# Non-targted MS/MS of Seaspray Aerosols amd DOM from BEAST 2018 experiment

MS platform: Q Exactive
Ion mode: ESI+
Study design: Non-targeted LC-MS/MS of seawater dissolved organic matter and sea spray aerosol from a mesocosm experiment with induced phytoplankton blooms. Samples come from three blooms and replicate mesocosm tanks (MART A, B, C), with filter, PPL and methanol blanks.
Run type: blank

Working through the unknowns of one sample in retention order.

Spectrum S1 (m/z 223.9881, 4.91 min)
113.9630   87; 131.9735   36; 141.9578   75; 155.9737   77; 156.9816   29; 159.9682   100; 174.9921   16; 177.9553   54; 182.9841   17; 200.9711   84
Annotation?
Likely inorganic or metal-containing ion.

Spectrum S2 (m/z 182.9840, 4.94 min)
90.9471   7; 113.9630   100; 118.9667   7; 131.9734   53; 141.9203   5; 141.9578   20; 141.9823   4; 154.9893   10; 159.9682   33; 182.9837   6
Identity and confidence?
Likely inorganic or metal-containing ion.

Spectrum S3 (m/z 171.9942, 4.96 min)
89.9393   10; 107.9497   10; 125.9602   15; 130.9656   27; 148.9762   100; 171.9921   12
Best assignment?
Likely inorganic or metal-containing ion.

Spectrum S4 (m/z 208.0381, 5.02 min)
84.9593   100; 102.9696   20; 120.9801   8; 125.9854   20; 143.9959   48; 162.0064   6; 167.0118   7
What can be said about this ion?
Likely calcium adduct ion: CaC7H10N3O2+.

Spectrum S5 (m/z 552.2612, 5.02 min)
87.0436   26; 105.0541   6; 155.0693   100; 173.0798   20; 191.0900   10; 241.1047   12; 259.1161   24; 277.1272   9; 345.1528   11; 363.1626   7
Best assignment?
Likely CC(O)CC(=O)OC(C)CC(=O)OC(C)CC(=O)OC(C)CC(=O)OC(C)CC(=O)OC(C)CC(=O)O (C24H38O13, [M+NH4]+). Class: Carboxylic acids and derivatives.
Candidates for C24H38O13 [M+NH4]+, with the chance of each: CC(O)CC(=O)OC(C)CC(=O)OC(C)CC(=O)OC(C)CC(=O)OC(C)CC(=O)OC(C)CC(=O)O: 0.76; none of these: 0.24
Peak formulas, by exact mass: 87.0436: C4H7O2+; 105.0541: C4H9O3+; 155.0693: C8H11O3+; 173.0798: C8H13O4+; 191.0900: C8H15O5+; 241.1047: C12H17O5+; 259.1161: C12H19O6+; 277.1272: C12H21O7+; 345.1528: C16H25O8+; 363.1626: C16H27O9+

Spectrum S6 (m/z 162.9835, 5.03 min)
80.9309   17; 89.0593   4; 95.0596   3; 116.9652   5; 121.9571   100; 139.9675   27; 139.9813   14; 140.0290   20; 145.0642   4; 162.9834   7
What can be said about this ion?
Likely inorganic or metal-containing ion.

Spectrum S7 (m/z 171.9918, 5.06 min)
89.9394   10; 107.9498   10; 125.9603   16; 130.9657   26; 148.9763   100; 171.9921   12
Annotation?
Likely inorganic or metal-containing ion.

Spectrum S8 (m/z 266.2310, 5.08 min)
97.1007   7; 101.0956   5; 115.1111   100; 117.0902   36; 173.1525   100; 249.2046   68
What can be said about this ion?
Likely Tri(propylene glycol) butyl ether, CCCCOCC(C)OCC(C)OCC(C)O (C13H28O4, [M+NH4]+). Class: Organooxygen compounds.
Candidates for C13H28O4 [M+NH4]+, with the chance of each: Tri(propylene glycol) butyl ether, CCCCOCC(C)OCC(C)OCC(C)O: 0.71; 3-[3-(3-butoxypropoxy)propoxy]propan-1-ol, CCCCOCCCOCCCOCCCO: 0.08; none of these: 0.21
Peak formulas, by exact mass: 97.1007: C7H13+; 101.0956: C6H13O+; 115.1111: C7H15O+ (piece *C(C)COCCCC); 117.0902: C6H13O2+ (piece *CC(C)OCC(C)O); 173.1525: C10H21O2+ (piece *C(C)COC(C)COCCCC); 249.2046: C13H29O4+

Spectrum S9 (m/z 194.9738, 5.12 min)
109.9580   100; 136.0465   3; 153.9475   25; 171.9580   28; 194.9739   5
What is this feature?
Likely inorganic or metal-containing ion.

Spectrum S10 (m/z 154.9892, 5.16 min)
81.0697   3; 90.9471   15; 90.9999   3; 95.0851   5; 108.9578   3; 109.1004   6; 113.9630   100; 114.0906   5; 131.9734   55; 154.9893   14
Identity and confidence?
Likely iron adduct ion: FeC4H7N2O+.

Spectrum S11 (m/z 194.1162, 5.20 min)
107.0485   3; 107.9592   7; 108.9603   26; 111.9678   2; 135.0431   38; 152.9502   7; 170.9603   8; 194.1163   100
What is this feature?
Composition C11H16NO2+; not identified further.

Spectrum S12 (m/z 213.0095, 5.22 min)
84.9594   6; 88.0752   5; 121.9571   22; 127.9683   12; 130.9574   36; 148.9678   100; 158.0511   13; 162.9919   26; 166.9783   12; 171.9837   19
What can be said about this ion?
Likely inorganic or metal-containing ion.

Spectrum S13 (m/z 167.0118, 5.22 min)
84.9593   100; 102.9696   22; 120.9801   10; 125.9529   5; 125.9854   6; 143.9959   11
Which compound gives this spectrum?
Likely inorganic or metal-containing ion.

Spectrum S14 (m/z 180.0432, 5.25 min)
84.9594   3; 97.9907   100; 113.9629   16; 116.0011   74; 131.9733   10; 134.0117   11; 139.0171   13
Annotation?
Likely calcium adduct ion: CaC6H10N3O+.

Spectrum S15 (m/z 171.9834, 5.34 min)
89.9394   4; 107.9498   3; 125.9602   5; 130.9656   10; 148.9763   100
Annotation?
Likely inorganic or metal-containing ion.

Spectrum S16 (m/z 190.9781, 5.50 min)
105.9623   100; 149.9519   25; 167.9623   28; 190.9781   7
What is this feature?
Likely inorganic or metal-containing ion.

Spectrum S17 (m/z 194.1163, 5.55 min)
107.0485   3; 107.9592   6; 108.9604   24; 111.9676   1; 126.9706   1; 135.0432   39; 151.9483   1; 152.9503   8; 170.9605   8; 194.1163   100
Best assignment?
Composition C11H16NO2+; not identified further.

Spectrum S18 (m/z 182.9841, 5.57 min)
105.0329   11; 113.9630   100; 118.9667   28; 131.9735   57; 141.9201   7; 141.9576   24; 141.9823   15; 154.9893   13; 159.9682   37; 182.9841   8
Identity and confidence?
Likely inorganic or metal-containing ion. A better scan would help confirm this.

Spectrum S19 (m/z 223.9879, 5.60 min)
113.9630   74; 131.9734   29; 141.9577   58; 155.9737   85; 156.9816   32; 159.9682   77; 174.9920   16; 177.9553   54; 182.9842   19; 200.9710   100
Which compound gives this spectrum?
Likely inorganic or metal-containing ion.

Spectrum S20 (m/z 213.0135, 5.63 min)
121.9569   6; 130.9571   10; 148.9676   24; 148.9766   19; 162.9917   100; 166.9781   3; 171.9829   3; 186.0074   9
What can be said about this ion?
Likely inorganic or metal-containing ion. A better scan would help confirm this.

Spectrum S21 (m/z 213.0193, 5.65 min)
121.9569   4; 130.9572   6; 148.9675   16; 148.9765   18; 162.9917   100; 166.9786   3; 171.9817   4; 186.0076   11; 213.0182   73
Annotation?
Likely inorganic or metal-containing ion.

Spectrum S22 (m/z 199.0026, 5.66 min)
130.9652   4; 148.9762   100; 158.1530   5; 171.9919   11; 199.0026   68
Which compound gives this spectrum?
Likely inorganic or metal-containing ion.

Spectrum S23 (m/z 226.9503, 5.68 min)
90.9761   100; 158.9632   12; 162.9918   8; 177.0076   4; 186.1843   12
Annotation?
Likely inorganic or metal-containing ion.

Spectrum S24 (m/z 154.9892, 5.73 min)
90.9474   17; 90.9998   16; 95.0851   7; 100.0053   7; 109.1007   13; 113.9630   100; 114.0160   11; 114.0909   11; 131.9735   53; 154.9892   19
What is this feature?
Likely iron adduct ion: FeC4H7N2O+.

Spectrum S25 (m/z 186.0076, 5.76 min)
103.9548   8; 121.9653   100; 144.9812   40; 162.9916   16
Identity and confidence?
Likely inorganic or metal-containing ion.

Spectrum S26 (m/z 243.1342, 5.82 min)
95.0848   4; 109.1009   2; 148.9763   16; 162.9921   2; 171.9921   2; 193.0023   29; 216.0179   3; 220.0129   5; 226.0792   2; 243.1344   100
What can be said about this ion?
Composition C14H20NaO2+; not identified further. Another ion of the same compound would help confirm this.

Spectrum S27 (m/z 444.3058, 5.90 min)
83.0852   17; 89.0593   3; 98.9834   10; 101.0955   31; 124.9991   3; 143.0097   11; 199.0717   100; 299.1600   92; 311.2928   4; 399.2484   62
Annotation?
Ion C20H47NO7P+, likely [M+NH4]+ of C20H43O7P; structure open.
Candidates for C20H43O7P [M+NH4]+, with the chance of each: CCCCCCOCCOP(=O)(OCCOCCCC)OCCOCCCC (in silico): 0.10; none of these: 0.90
Peak formulas, by exact mass: 83.0852: C6H11+; 98.9834: H4O4P+; 101.0955: C6H13O+; 143.0097: C2H8O5P+; 199.0717: C6H16O5P+; 299.1600: C12H28O6P+; 399.2484: C18H40O7P+

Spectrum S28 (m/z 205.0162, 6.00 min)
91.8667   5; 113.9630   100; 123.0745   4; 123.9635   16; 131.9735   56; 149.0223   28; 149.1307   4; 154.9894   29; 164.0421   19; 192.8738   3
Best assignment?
Likely iron adduct ion: FeC7H9N4+.

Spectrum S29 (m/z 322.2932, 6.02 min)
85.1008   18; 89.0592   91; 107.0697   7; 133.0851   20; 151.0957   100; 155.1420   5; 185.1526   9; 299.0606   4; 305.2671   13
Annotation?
Tentatively 2-[2-(2-undecoxyethoxy)ethoxy]ethanol, CCCCCCCCCCCOCCOCCOCCO or a related isomer (C17H36O4, [M+NH4]+). Class: Organooxygen compounds.
Candidates for C17H36O4 [M+NH4]+, with the chance of each: 2-[2-(2-undecoxyethoxy)ethoxy]ethanol, CCCCCCCCCCCOCCOCCOCCO: 0.69; 2-[2-[2-(9-methyldecoxy)ethoxy]ethoxy]ethanol, CC(C)CCCCCCCCOCCOCCOCCO: 0.07; none of these: 0.24
Peak formulas, by exact mass: 85.1008: C6H13+; 107.0697: C4H11O3+; 151.0957: C6H15O4+; 155.1420: C10H19O+; 305.2671: C17H37O4+

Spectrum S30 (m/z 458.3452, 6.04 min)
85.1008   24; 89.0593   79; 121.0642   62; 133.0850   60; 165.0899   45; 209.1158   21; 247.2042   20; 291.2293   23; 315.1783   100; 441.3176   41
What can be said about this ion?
Tentatively CCCCCCCCCc1ccc(OCCOCCOCCOCCOCCO)cc1 or a related isomer (C25H44O6, [M+NH4]+). Class: Benzene and substituted derivatives.
Candidates for C25H44O6 [M+NH4]+, with the chance of each: CCCCCCC(C)(C)c1ccc(OCCOCCOCCOCCOCCO)cc1: 0.28; CCCCCCCCCc1ccc(OCCOCCOCCOCCOCCO)cc1: 0.14; none of these: 0.58
Peak formulas, by exact mass: 85.1008: C6H13+; 121.0642: C8H9O+; 165.0899: C10H13O2+; 209.1158: C12H17O3+; 247.2042: C17H27O+; 315.1783: C16H27O6+; 441.3176: C25H45O6+

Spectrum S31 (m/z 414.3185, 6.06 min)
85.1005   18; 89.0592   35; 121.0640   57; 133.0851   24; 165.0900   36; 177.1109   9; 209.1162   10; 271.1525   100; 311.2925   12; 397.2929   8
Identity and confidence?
Ion C23H44NO5+, likely [M+NH4]+ of C23H40O5; structure open.
Candidates for C23H40O5 [M+NH4]+, with the chance of each: CCCCCCC(C)(C)c1ccc(OCCOCCOCCOCCO)cc1: 0.30; none of these: 0.70
Peak formulas, by exact mass: 85.1005: C6H13+; 121.0640: C8H9O+; 165.0900: C10H13O2+; 209.1162: C12H17O3+; 271.1525: C14H23O5+; 311.2925: C20H39O2+; 397.2929: C23H41O5+

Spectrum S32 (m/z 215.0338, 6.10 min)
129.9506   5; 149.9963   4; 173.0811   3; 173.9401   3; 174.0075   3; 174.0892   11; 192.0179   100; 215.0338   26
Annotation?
Likely iron adduct ion: FeC6H13N3O2+.

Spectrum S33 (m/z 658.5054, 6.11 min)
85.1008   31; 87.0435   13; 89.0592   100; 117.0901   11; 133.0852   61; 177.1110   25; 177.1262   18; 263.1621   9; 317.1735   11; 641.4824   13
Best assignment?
Tentatively C13-Alcohol-10-ethoxylate, CCCCCCCCCCCCCOCCOCCOCCOCCOCCOCCOCCOCCOCCOCCO or a related isomer (C33H68O11, [M+NH4]+). Class: Organooxygen compounds.
Candidates for C33H68O11 [M+NH4]+, with the chance of each: C13-Alcohol-10-ethoxylate, CCCCCCCCCCCCCOCCOCCOCCOCCOCCOCCOCCOCCOCCOCCO: 0.41; CC(C)CCCCCCCCCCOCCOCCOCCOCCOCCOCCOCCOCCOCCOCCO: 0.05; none of these: 0.54
Peak formulas, by exact mass: 85.1008: C6H13+; 87.0435: C4H7O2+; 89.0592: C4H9O2+; 117.0901: C6H13O2+; 133.0852: C6H13O3+; 177.1110: C8H17O4+; 177.1262: C12H17O+; 263.1621: C16H23O3+; 317.1735: C19H25O4+; 641.4824: C33H69O11+

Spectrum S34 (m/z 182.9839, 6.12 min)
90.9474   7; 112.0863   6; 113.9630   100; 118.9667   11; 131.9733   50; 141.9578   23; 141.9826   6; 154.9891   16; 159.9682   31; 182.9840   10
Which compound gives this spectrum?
Likely inorganic or metal-containing ion. A better scan would help confirm this.
